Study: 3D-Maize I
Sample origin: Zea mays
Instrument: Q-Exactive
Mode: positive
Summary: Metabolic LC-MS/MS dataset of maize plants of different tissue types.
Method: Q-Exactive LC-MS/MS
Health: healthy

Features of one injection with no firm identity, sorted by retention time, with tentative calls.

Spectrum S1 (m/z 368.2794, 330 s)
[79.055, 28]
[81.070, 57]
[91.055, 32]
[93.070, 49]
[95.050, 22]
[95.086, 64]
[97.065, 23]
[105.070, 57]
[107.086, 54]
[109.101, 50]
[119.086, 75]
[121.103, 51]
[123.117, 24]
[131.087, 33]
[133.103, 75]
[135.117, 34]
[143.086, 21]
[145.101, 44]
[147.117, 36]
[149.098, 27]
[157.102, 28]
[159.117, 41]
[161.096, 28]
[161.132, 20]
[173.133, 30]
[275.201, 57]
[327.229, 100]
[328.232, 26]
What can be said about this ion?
Likely formula C21H34O4 ([M+NH4]+, ion C21H38NO4+). Estimated probability 0.92.
Annotated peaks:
- 79.055 = C6H7+
- 81.070 = C6H9+
- 91.055 = C7H7+
- 93.070 = C7H9+
- 95.050 = C6H7O+
- 95.086 = C7H11+
- 97.065 = C6H9O+
- 105.070 = C8H9+
- 107.086 = C8H11+
- 109.101 = C8H13+
- 119.086 = C9H11+
- 123.117 = C9H15+
- 135.117 = C10H15+
- 143.086 = C11H11+
- 145.101 = C11H13+
- 147.117 = C11H15+
- 157.102 = C12H13+
- 159.117 = C12H15+
- 161.096 = C11H13O+
- 161.132 = C12H17+
- 173.133 = C13H17+
- 275.201 = C18H27O2+

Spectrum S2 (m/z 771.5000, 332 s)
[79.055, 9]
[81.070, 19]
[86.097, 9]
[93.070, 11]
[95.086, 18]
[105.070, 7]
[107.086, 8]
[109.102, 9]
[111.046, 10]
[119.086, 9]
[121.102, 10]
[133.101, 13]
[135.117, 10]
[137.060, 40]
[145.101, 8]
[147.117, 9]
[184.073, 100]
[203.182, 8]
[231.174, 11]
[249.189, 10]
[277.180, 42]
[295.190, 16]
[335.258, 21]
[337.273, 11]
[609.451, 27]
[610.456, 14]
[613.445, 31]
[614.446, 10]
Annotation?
Small ions: 147.117 C11H15+, 145.101 C11H13+, 135.117 C10H15+, 133.101 C10H13+, 121.102 C9H13+, 119.086 C9H11+, 109.102 C8H13+, 107.086 C8H11+, 105.070 C8H9+, 95.086 C7H11+, 93.070 C7H9+, 86.097 C5H12N+, 81.070 C6H9+, 79.055 C6H7+.

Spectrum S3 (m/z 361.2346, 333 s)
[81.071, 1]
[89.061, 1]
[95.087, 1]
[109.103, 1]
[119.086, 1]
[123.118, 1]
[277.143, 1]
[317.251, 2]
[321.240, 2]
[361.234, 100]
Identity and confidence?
Best ion formula, uncertain: C20H34NaO4+. Another ion of the same compound would help confirm this.

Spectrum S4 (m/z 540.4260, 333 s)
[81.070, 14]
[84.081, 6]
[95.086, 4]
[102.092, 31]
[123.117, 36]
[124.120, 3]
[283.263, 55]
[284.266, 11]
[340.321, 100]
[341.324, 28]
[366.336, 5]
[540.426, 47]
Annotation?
Likely formula C31H57NO6 ([M+H]+, ion C31H58NO6+). Likely class: Fatty Acyls. Estimated probability 0.81.
Chance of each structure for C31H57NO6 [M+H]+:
- 0.23 CCCCCCCCCCCCCCCC(=O)OCCN1C(C)(C)CC(OC(=O)CCC(=O)O)CC1(C)C (in silico)
- 0.77 not listed
Annotated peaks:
- 81.070 = C6H9+
- 84.081 = C5H10N+
- 102.092 = C5H12NO+
- 123.117 = C9H15+
- 283.263 = C18H35O2+
- 340.321 = C21H42NO2+
- 540.426 = C31H58NO6+ (precursor)

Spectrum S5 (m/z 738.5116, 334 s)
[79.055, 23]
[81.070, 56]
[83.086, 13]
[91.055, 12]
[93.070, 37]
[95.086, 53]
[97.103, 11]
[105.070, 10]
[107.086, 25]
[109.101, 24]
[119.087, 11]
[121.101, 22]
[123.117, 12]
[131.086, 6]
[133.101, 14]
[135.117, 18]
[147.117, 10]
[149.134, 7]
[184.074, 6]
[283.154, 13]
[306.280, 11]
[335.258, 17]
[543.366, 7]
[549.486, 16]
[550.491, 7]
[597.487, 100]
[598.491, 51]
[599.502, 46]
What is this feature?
Ion formula C41H73NO8P+; adduct and structure open. Estimated probability 0.99.
Annotated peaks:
- 79.055 = C6H7+
- 81.070 = C6H9+
- 83.086 = C6H11+
- 91.055 = C7H7+
- 93.070 = C7H9+
- 95.086 = C7H11+
- 105.070 = C8H9+
- 107.086 = C8H11+
- 109.101 = C8H13+
- 121.101 = C9H13+
- 123.117 = C9H15+
- 131.086 = C10H11+
- 133.101 = C10H13+
- 135.117 = C10H15+
- 147.117 = C11H15+
- 184.074 = C5H15NO4P+
- 283.154 = C15H23O5+
- 306.280 = C20H36NO+
- 335.258 = C21H35O3+
- 549.486 = C35H65O4+
- 599.502 = C39H67O4+

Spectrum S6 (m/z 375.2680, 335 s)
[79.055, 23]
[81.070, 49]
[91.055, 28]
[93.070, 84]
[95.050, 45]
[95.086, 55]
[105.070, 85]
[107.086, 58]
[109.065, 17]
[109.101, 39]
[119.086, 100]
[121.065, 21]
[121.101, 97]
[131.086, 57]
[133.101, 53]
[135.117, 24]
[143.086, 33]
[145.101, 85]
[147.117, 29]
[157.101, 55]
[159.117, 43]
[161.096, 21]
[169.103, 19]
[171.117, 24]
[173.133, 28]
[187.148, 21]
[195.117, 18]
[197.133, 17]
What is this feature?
Best ion formula, uncertain: C27H35O+. Estimated probability 0.74.
Chance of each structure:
- 0.13 3-hydroxy-10'-apo-alpha-carotenal, CC(C=CC=O)=CC=CC=C(C)C=CC=C(C)C=CC1C(C)=CC(O)CC1(C)C as [M+H-H2O]+
- 0.09 CC(C=CC=O)=CC=CC=C(C)C=CC=C(C)C=CC1C(C)=CC=CC1(C)C as [M+H]+ (in silico)
- 0.78 not listed
Annotated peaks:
- 79.055 = C6H7+
- 81.070 = C6H9+
- 91.055 = C7H7+
- 93.070 = C7H9+
- 95.050 = C6H7O+
- 95.086 = C7H11+
- 105.070 = C8H9+
- 107.086 = C8H11+
- 109.065 = C7H9O+
- 109.101 = C8H13+
- 119.086 = C9H11+
- 121.065 = C8H9O+
- 121.101 = C9H13+
- 131.086 = C10H11+
- 133.101 = C10H13+
- 135.117 = C10H15+
- 143.086 = C11H11+
- 145.101 = C11H13+
- 147.117 = C11H15+
- 157.101 = C12H13+
- 159.117 = C12H15+
- 161.096 = C11H13O+
- 171.117 = C13H15+
- 173.133 = C13H17+
- 187.148 = C14H19+
- 195.117 = C15H15+
- 197.133 = C15H17+

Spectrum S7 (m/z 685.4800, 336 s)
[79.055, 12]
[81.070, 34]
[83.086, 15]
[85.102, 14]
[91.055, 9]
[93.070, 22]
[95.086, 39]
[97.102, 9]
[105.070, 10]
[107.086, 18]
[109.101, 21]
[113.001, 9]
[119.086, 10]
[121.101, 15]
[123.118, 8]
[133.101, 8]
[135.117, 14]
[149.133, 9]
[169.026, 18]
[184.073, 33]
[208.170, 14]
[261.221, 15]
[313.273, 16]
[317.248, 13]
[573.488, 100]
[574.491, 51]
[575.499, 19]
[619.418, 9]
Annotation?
Small ions: 149.133 C11H17+, 135.117 C10H15+, 133.101 C10H13+, 121.101 C9H13+, 119.086 C9H11+, 109.101 C8H13+, 107.086 C8H11+, 105.070 C8H9+, 97.102 C7H13+, 95.086 C7H11+, 93.070 C7H9+, 91.055 C7H7+, 85.102 C6H13+, 83.086 C6H11+, 81.070 C6H9+, 79.055 C6H7+.

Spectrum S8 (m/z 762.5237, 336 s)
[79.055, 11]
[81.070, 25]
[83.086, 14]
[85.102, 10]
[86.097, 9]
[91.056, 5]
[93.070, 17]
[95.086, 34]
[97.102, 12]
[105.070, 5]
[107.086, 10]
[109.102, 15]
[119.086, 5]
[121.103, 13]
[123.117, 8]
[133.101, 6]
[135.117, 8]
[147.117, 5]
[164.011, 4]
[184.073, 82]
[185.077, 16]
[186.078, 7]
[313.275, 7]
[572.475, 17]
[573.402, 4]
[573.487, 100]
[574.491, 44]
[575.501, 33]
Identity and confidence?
Small ions: 147.117 C11H15+, 135.117 C10H15+, 133.101 C10H13+, 123.117 C9H15+, 119.086 C9H11+, 109.102 C8H13+, 107.086 C8H11+, 105.070 C8H9+, 97.102 C7H13+, 95.086 C7H11+, 93.070 C7H9+, 86.097 C5H12N+, 85.102 C6H13+, 83.086 C6H11+, 81.070 C6H9+, 79.055 C6H7+.

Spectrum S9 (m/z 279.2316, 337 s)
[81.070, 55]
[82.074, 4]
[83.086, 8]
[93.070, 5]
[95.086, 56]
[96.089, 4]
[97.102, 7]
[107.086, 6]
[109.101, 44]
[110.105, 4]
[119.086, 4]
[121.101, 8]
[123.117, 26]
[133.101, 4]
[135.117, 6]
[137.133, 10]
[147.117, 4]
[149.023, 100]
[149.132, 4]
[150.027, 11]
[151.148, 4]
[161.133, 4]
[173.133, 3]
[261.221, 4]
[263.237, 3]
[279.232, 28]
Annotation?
Ion formula C18H31O2+; adduct and structure open. Estimated probability 1.00.
Annotated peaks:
- 81.070 = C6H9+
- 83.086 = C6H11+
- 93.070 = C7H9+
- 95.086 = C7H11+
- 97.102 = C7H13+
- 107.086 = C8H11+
- 109.101 = C8H13+
- 121.101 = C9H13+
- 123.117 = C9H15+
- 135.117 = C10H15+
- 137.133 = C10H17+
- 147.117 = C11H15+
- 261.221 = C18H29O+
- 279.232 = C18H31O2+ (precursor)

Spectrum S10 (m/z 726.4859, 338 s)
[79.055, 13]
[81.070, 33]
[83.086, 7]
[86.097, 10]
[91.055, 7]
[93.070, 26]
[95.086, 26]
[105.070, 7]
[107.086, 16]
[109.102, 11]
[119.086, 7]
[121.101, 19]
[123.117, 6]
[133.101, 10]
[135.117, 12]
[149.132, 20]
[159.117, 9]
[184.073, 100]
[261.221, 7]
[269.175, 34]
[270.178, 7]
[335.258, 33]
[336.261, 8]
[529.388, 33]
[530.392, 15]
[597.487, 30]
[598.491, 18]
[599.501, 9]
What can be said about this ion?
Small ions: 159.117 C12H15+, 149.132 C11H17+, 135.117 C10H15+, 133.101 C10H13+, 123.117 C9H15+, 121.101 C9H13+, 119.086 C9H11+, 109.102 C8H13+, 107.086 C8H11+, 105.070 C8H9+, 95.086 C7H11+, 93.070 C7H9+, 91.055 C7H7+, 86.097 C5H12N+, 83.086 C6H11+, 81.070 C6H9+, 79.055 C6H7+. Ranked ion formulas (unconfirmed): C43H69NO6P+ (97% of fragment height).

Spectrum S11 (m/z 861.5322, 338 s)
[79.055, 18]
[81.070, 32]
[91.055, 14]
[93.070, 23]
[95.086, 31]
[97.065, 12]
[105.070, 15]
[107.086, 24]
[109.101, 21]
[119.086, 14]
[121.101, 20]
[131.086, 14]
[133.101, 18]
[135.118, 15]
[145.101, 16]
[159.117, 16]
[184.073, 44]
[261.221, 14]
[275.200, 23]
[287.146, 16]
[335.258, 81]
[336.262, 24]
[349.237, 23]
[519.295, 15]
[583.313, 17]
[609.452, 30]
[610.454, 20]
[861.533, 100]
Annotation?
Small ions: 159.117 C12H15+, 145.101 C11H13+, 133.101 C10H13+, 131.086 C10H11+, 121.101 C9H13+, 119.086 C9H11+, 109.101 C8H13+, 107.086 C8H11+, 105.070 C8H9+, 97.065 C6H9O+, 95.086 C7H11+, 93.070 C7H9+, 91.055 C7H7+, 81.070 C6H9+, 79.055 C6H7+. Commonly read as 91.055 (benzyl or tropylium), though other structures fit.

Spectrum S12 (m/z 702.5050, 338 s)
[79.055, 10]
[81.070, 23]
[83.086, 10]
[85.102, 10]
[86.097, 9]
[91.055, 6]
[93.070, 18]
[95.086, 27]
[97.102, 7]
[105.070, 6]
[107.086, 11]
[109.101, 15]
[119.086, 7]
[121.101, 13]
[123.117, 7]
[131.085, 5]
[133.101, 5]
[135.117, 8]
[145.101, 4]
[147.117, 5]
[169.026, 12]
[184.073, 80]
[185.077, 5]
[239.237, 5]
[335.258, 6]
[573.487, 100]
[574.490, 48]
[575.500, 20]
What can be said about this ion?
Ion formula C38H73NO8P+; adduct and structure open. Estimated probability 0.98.
Chance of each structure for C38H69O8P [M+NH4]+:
- 0.30 CCC=CCC=CCC=CCCCCCCCC(=O)OC(COC(=O)CCCCCCCCCCCCCCC)COP(=O)(O)OC
- 0.70 not listed
Annotated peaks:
- 79.055 = C6H7+
- 81.070 = C6H9+
- 83.086 = C6H11+
- 85.102 = C6H13+
- 86.097 = C5H12N+
- 91.055 = C7H7+
- 93.070 = C7H9+
- 95.086 = C7H11+
- 97.102 = C7H13+
- 105.070 = C8H9+
- 107.086 = C8H11+
- 109.101 = C8H13+
- 119.086 = C9H11+
- 121.101 = C9H13+
- 123.117 = C9H15+
- 131.085 = C10H11+
- 133.101 = C10H13+
- 135.117 = C10H15+
- 145.101 = C11H13+
- 147.117 = C11H15+
- 169.026 = C4H10O5P+
- 184.073 = C5H15NO4P+
- 239.237 = C16H31O+
- 335.258 = C21H35O3+
- 573.487 = C37H65O4+

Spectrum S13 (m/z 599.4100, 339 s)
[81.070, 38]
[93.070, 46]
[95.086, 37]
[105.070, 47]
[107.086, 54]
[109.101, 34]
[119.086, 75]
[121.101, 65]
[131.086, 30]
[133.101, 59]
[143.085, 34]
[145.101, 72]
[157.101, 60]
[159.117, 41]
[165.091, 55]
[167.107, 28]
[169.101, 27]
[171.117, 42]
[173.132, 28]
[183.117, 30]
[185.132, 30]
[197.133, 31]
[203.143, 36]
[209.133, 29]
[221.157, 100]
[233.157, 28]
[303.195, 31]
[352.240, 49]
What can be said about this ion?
Ion formula C40H55O4+; adduct and structure open. Likely class: Prenol lipids. Estimated probability 0.91.
Annotated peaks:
- 81.070 = C6H9+
- 93.070 = C7H9+
- 95.086 = C7H11+
- 105.070 = C8H9+
- 107.086 = C8H11+
- 109.101 = C8H13+
- 119.086 = C9H11+
- 121.101 = C9H13+
- 131.086 = C10H11+
- 133.101 = C10H13+
- 143.085 = C11H11+
- 145.101 = C11H13+
- 157.101 = C12H13+
- 159.117 = C12H15+
- 165.091 = C10H13O2+
- 167.107 = C10H15O2+
- 169.101 = C13H13+
- 171.117 = C13H15+
- 173.132 = C13H17+
- 183.117 = C14H15+
- 185.132 = C14H17+
- 197.133 = C15H17+
- 203.143 = C14H19O+
- 209.133 = C16H17+
- 303.195 = C19H27O3+
- 352.240 = C24H32O2+•

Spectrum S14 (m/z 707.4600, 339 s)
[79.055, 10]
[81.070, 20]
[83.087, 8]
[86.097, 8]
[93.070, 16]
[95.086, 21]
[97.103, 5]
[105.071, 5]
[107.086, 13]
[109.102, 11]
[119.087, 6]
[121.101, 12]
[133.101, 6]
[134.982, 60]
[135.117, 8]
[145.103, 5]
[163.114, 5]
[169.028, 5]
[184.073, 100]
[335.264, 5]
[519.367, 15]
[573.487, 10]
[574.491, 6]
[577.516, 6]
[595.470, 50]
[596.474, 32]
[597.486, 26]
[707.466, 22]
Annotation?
Small ions: 135.117 C10H15+, 133.101 C10H13+, 121.101 C9H13+, 109.102 C8H13+, 107.086 C8H11+, 95.086 C7H11+, 93.070 C7H9+, 86.097 C5H12N+, 81.070 C6H9+, 79.055 C6H7+.

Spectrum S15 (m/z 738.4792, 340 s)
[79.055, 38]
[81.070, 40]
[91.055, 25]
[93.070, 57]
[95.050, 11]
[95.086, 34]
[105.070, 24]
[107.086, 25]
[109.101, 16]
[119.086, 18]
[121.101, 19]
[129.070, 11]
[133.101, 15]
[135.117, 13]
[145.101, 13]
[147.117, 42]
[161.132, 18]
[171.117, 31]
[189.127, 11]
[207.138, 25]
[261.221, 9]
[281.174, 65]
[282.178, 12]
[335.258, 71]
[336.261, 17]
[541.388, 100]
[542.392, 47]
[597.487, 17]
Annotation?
Best ion formula, uncertain: C40H68NO11+. Another ion of the same compound would help confirm this. Estimated probability 0.70.
Annotated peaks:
- 79.055 = C6H7+
- 81.070 = C6H9+
- 91.055 = C7H7+
- 93.070 = C7H9+
- 95.050 = C6H7O+
- 95.086 = C7H11+
- 105.070 = C8H9+
- 107.086 = C8H11+
- 109.101 = C8H13+
- 119.086 = C9H11+
- 121.101 = C9H13+
- 129.070 = C10H9+
- 133.101 = C10H13+
- 135.117 = C10H15+
- 145.101 = C11H13+
- 147.117 = C11H15+
- 161.132 = C12H17+
- 171.117 = C13H15+
- 189.127 = C13H17O+
- 207.138 = C13H19O2+
- 261.221 = C18H29O+
- 281.174 = C16H25O4+
- 335.258 = C21H35O3+
- 541.388 = C34H53O5+
- 597.487 = C39H65O4+

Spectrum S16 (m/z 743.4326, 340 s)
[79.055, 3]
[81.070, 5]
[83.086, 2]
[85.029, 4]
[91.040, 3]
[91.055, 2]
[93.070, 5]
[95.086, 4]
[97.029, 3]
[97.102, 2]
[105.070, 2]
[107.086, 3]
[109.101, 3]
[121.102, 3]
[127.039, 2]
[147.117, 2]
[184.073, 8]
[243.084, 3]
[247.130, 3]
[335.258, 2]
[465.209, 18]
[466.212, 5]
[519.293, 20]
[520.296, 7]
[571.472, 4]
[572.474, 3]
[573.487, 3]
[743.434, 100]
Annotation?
Small ions: 147.117 C11H15+, 121.102 C9H13+, 109.101 C8H13+, 107.086 C8H11+, 105.070 C8H9+, 97.102 C7H13+, 97.029 C5H5O2+, 95.086 C7H11+, 93.070 C7H9+, 91.055 C7H7+, 91.040 C3H7O3+, 85.029 C4H5O2+, 83.086 C6H11+, 81.070 C6H9+, 79.055 C6H7+.

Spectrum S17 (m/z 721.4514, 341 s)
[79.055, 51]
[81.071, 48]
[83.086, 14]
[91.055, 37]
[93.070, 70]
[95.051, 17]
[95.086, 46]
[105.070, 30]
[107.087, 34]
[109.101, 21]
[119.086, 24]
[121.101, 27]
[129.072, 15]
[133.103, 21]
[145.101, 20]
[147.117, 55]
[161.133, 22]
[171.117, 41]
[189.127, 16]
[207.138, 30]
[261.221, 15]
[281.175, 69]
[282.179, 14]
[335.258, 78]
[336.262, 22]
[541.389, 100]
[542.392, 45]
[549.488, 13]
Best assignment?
Best ion formula, uncertain: C40H65O11+. Another ion of the same compound would help confirm this. Estimated probability 0.61.
Annotated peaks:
- 79.055 = C6H7+
- 81.071 = C6H9+
- 83.086 = C6H11+
- 91.055 = C7H7+
- 93.070 = C7H9+
- 95.086 = C7H11+
- 105.070 = C8H9+
- 109.101 = C8H13+
- 119.086 = C9H11+
- 121.101 = C9H13+
- 145.101 = C11H13+
- 147.117 = C11H15+
- 161.133 = C12H17+
- 171.117 = C13H15+
- 189.127 = C13H17O+
- 207.138 = C13H19O2+
- 261.221 = C18H29O+
- 281.175 = C16H25O4+
- 335.258 = C21H35O3+
- 541.389 = C34H53O5+

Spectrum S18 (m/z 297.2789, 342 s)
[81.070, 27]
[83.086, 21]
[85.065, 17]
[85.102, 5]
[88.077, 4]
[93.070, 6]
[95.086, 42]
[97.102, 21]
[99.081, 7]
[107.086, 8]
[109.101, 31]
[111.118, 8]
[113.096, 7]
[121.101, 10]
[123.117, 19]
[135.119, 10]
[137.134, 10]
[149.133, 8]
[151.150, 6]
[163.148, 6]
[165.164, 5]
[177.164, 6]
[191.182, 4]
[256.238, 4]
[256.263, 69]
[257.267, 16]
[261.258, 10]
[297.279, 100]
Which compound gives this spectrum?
Likely formula C19H36O2 ([M+H]+, ion C19H37O2+). Estimated probability 0.84.
Annotated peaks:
- 81.070 = C6H9+
- 83.086 = C6H11+
- 85.065 = C5H9O+
- 85.102 = C6H13+
- 93.070 = C7H9+
- 95.086 = C7H11+
- 97.102 = C7H13+
- 99.081 = C6H11O+
- 107.086 = C8H11+
- 109.101 = C8H13+
- 113.096 = C7H13O+
- 121.101 = C9H13+
- 123.117 = C9H15+
- 149.133 = C11H17+
- 163.148 = C12H19+
- 165.164 = C12H21+
- 261.258 = C19H33+
- 297.279 = C19H37O2+ (precursor)

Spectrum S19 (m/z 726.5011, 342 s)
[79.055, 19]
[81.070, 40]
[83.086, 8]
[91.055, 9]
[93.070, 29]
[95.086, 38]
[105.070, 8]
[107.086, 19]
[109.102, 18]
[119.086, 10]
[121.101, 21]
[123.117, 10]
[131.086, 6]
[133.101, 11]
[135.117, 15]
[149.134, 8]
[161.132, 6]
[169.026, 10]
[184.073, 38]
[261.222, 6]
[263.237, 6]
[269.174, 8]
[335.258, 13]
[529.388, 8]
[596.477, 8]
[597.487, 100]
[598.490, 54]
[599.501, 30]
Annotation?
Small ions: 161.132 C12H17+, 135.117 C10H15+, 133.101 C10H13+, 131.086 C10H11+, 123.117 C9H15+, 121.101 C9H13+, 119.086 C9H11+, 109.102 C8H13+, 107.086 C8H11+, 105.070 C8H9+, 95.086 C7H11+, 93.070 C7H9+, 91.055 C7H7+, 83.086 C6H11+, 81.070 C6H9+, 79.055 C6H7+.
